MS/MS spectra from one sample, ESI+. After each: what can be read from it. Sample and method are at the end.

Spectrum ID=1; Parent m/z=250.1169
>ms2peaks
250.117,1.00 [C10H17N3NaO3+ (precursor)] 86.095,0.24 [C5H12N+ (loss of C5H5N2NaO3)] 110.070,0.22 84.082,0.14 [C5H10N+ (loss of C5H7N2NaO3)] 187.091,0.11
149.105,0.10 [C7H14N2Na+ (loss of C3H3NO3)] 111.070,0.10 141.027,0.09 177.051,0.09 [C8H10NaO3+ (loss of C2H7N3)] 84.047,0.09
$$$$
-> Likely formula C10H17N3O3 ([M+Na]+, ion C10H17N3NaO3+). Class: Carboxylic acids and derivatives. Another ion of the same compound would help confirm this. tR 46 s.

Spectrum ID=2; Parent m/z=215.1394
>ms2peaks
169.133,1.00 [C9H17N2O+ (loss of CH2O2)] 215.139,0.89 [C10H19N2O3+ (precursor)] 197.128,0.37 [C10H17N2O2+ (loss of H2O)] 86.096,0.31 [C5H12N+ (loss of C5H7NO3)] 141.103,0.25 [C7H13N2O+ (loss of C3H6O2)]
110.072,0.18 170.137,0.14 142.102,0.09 141.142,0.09 187.142,0.08 [C9H19N2O2+ (loss of CO)]
$$$$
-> Likely formula C10H18N2O3 ([M+H]+, ion C10H19N2O3+). tR 47 s.

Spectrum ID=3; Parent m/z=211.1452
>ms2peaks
211.144,1.00 [C11H19N2O2+ (precursor)] 86.096,0.20 [C5H12N+ (loss of C6H7NO2)] 183.151,0.18 [C10H19N2O+ (loss of CO)] 141.101,0.11 [C7H13N2O+ (loss of C4H6O)] 84.080,0.09 [C5H10N+ (loss of C6H9NO2)]
169.100,0.07 98.062,0.06 113.107,0.05 [C6H13N2+ (loss of C5H6O2)] 135.089,0.04 138.126,0.04 [C9H16N+ (loss of C2H3NO2)]
$$$$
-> Ion formula probably C11H19N2O2+. Class: Carboxylic acids and derivatives. tR 47 s.

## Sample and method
Species named by the depositors: Escherichia coli
Mass spectrometer: maXis 4G
Sample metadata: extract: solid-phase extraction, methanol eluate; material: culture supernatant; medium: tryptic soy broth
Data set: AMG Bloom Attack
MassIVE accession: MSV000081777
